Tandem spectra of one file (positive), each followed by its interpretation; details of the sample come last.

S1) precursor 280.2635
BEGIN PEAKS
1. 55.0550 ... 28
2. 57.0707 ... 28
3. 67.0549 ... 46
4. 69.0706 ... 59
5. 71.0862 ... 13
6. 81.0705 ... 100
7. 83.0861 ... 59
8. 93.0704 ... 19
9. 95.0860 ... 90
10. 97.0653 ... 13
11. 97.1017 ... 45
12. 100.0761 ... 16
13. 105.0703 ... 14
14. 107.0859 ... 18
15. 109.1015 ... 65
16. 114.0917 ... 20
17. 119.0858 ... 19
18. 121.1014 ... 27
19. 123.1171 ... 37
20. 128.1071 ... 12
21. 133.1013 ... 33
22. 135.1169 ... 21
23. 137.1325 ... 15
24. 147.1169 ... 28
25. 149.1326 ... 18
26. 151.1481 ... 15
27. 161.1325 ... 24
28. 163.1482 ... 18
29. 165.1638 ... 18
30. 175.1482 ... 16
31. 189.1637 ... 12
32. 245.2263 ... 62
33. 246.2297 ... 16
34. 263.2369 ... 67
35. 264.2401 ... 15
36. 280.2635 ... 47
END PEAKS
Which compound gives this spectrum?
A weak lead: FA 18:2 amide, C18H33NO, [M+H]+. Estimated probability 0.66. It comes off at 6.2 min.

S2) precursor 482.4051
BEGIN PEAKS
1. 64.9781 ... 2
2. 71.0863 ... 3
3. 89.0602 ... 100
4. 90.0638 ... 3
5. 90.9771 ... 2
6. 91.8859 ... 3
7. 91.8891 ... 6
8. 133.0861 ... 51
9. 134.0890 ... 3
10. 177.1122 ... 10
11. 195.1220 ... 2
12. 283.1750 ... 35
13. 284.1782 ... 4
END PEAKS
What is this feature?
Ion C25H56NO7+, likely [M+NH4]+ of C25H52O7; structure open. Class: Organooxygen compounds. Estimated probability 0.87. It comes off at 6.2 min.
Chance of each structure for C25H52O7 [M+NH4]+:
  CCCCCCCCCCCCCOCCOCCOCCOCCOCCOCCO 27%
  CCCCCCCCCCCC(C)OCCOCCOCCOCCOCCOCCO (in silico) 8%
  not listed 65%

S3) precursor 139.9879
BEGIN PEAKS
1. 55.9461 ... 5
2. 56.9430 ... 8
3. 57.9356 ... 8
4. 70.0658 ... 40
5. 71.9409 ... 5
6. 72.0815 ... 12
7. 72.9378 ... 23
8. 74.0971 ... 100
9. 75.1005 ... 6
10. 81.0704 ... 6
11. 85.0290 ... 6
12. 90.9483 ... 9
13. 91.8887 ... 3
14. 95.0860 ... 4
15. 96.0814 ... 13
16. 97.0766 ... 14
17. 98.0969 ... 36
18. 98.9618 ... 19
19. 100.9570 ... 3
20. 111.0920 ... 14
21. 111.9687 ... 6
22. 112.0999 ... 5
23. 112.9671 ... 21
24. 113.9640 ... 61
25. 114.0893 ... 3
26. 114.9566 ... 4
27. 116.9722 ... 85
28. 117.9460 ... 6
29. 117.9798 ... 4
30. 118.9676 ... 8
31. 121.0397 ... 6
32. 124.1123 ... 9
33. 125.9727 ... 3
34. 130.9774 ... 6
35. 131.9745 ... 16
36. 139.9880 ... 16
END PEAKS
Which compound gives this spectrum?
Likely inorganic or metal-containing ion. A better scan would help confirm this. Estimated probability 0.78. It comes off at 6.3 min.

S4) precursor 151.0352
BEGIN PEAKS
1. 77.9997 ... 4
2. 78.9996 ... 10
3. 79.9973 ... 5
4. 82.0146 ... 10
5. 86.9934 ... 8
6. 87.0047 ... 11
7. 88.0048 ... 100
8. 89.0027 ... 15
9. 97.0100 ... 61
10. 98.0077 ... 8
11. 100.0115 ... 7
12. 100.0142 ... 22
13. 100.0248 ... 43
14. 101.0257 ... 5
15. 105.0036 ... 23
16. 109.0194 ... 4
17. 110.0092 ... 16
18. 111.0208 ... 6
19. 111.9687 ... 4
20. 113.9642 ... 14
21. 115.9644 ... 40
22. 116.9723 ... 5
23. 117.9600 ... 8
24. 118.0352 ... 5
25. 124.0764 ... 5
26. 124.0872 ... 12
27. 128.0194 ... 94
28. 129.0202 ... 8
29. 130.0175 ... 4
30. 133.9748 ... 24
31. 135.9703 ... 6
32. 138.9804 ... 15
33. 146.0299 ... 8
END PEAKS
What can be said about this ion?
Likely magnesium adduct ion: MgC5H7N2O2+. A better scan would help confirm this. Estimated probability 0.73. It comes off at 6.3 min.

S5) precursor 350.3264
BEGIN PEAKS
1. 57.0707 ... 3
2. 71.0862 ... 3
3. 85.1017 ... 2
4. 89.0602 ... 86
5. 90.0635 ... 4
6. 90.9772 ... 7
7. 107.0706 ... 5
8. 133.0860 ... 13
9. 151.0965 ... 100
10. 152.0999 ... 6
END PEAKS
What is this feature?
Fragments: 151.0965 C6H15O4+, 107.0706 C4H11O3+. Tentatively 2-[2-(2-tridecoxyethoxy)ethoxy]ethanol, CCCCCCCCCCCCCOCCOCCOCCO or a related isomer (C19H40O4, [M+NH4]+). Class: Organooxygen compounds. Estimated probability 0.50. It comes off at 6.3 min.
Chance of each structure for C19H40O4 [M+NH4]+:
  2-[2-(2-tridecoxyethoxy)ethoxy]ethanol, CCCCCCCCCCCCCOCCOCCOCCO 50%
  2-[2-(2-tridecan-2-yloxyethoxy)ethoxy]ethanol, CCCCCCCCCCCC(C)OCCOCCOCCO 9%
  not listed 41%

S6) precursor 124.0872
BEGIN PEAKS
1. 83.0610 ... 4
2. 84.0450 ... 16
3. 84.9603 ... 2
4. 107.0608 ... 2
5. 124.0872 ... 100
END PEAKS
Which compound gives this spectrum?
Tentative composition C6H10N3+. It comes off at 6.3 min.

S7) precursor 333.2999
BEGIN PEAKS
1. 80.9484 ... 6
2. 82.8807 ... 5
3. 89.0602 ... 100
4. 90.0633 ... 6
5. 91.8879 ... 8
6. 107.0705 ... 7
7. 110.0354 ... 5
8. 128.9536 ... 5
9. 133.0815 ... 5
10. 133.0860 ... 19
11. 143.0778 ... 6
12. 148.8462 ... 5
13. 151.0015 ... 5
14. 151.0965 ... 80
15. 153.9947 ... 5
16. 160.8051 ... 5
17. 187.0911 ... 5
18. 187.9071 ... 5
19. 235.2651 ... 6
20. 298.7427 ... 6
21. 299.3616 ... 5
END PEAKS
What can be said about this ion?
Tentatively 2-[2-(2-tridecoxyethoxy)ethoxy]ethanol, CCCCCCCCCCCCCOCCOCCOCCO or a related isomer (C19H40O4, [M+H]+). Class: Organooxygen compounds. A better scan would help confirm this. Estimated probability 0.59. It comes off at 6.3 min.
Chance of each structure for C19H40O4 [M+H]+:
  2-[2-(2-tridecoxyethoxy)ethoxy]ethanol, CCCCCCCCCCCCCOCCOCCOCCO 59%
  2-[2-[2-(11-methyldodecoxy)ethoxy]ethoxy]ethanol, CC(C)CCCCCCCCCCOCCOCCOCCO 4%
  not listed 37%

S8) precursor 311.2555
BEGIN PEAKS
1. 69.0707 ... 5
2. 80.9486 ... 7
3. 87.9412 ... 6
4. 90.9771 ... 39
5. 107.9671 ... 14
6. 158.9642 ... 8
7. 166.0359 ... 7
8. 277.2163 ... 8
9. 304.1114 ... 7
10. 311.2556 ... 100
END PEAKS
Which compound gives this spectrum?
Ion formula C17H36NaO3+; adduct and structure open. Another ion of the same compound would help confirm this. It comes off at 6.4 min.

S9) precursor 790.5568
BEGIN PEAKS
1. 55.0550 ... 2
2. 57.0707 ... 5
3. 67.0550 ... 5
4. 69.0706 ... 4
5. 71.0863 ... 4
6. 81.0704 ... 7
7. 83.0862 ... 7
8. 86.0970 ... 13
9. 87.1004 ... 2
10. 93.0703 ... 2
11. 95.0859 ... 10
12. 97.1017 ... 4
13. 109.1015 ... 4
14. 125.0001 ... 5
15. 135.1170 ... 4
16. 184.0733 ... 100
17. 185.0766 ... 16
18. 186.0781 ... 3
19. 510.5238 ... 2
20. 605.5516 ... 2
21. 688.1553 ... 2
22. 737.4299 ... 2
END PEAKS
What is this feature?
Fragment formulas: 184.0733 C5H15NO4P+, 86.0970 C5H12N+. Ion C42H81NO10P+, likely [M+H]+ of C42H80NO10P; structure open. Class: Glycerophospholipids. Estimated probability 0.89. It comes off at 6.4 min.

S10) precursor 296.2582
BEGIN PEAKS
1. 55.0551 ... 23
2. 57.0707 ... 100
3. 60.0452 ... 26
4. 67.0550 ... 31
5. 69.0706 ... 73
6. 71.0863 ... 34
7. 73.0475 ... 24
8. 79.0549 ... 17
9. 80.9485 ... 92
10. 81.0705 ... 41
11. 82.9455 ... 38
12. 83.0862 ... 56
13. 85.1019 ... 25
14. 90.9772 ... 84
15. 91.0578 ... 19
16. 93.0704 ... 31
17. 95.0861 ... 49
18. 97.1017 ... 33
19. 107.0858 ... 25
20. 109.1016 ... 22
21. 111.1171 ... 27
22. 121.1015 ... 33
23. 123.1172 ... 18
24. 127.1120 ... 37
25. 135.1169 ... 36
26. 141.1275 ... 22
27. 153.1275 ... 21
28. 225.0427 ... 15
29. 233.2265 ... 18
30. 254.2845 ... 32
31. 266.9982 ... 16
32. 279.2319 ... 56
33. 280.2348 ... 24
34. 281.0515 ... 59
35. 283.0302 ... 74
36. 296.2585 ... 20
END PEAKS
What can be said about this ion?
Tentative composition C18H34NO2+. Estimated probability 0.79. It comes off at 6.4 min.

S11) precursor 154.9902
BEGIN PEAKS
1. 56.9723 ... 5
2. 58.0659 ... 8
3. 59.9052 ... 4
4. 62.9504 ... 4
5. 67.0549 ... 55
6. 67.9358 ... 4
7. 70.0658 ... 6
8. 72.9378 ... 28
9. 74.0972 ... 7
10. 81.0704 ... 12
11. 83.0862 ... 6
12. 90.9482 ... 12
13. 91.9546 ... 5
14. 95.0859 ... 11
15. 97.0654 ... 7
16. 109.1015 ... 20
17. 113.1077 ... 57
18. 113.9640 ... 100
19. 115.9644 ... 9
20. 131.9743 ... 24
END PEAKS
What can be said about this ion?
Likely iron adduct ion: FeC4H7N2O+. Estimated probability 0.94. It comes off at 6.4 min.

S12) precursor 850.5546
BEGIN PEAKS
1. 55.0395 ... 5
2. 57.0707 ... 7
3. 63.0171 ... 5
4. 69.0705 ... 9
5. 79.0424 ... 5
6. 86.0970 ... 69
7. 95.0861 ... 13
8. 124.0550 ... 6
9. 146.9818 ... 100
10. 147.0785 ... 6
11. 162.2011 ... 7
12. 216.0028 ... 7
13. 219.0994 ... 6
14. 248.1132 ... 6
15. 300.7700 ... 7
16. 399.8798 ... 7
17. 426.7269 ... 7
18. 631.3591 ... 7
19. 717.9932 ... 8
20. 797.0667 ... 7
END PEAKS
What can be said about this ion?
Not annotated. It comes off at 6.4 min.

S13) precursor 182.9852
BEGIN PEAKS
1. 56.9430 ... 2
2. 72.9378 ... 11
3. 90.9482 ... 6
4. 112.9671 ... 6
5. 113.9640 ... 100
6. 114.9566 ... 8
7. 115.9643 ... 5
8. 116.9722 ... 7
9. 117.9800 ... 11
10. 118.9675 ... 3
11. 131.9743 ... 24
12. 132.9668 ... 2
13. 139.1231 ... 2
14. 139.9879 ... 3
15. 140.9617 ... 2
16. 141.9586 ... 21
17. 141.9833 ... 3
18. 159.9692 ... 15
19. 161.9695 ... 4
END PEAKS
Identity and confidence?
Likely inorganic or metal-containing ion. Estimated probability 0.80. It comes off at 6.4 min.

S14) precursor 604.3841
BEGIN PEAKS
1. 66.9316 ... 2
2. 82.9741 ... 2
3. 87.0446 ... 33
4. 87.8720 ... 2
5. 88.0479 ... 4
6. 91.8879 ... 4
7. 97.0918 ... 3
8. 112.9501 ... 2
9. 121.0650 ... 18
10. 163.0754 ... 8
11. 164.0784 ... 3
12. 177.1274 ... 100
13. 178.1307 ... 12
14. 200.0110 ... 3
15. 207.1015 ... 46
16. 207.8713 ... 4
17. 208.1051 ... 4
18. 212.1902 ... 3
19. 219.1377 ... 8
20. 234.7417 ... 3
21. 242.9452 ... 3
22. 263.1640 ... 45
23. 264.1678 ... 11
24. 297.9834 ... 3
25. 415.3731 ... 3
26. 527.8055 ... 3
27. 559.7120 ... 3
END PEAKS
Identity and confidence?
Likely Cc1cc(CCC(=O)OCCOCCOCCOC(=O)CCc2cc(C)c(O)c(C(C)(C)C)c2)cc(C(C)(C)C)c1O (C34H50O8, [M+NH4]+). Class: Benzene and substituted derivatives. Estimated probability 0.85. It comes off at 6.5 min.
Chance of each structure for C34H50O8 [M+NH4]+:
  Cc1cc(CCC(=O)OCCOCCOCCOC(=O)CCc2cc(C)c(O)c(C(C)(C)C)c2)cc(C(C)(C)C)c1O 85%
  not listed 15%

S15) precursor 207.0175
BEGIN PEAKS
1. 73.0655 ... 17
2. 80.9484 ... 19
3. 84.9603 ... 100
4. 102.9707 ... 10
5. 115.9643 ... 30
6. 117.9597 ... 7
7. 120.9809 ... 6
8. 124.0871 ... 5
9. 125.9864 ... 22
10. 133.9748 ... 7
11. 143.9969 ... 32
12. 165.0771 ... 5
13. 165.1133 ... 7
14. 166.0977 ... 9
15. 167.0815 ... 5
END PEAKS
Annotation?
Likely inorganic or metal-containing ion. Estimated probability 0.80. It comes off at 6.5 min.

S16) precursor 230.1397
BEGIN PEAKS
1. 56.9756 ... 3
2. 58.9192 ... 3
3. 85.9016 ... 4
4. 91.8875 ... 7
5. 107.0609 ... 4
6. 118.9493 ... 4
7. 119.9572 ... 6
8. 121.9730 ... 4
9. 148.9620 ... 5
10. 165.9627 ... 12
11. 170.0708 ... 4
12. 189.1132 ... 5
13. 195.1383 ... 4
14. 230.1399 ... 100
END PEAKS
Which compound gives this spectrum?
Tentative composition C12H16N5+. A better scan would help confirm this. It comes off at 6.5 min.

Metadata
Acquired on: Q Exactive
Study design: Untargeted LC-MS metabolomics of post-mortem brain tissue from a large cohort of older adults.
Run type: blank
Study: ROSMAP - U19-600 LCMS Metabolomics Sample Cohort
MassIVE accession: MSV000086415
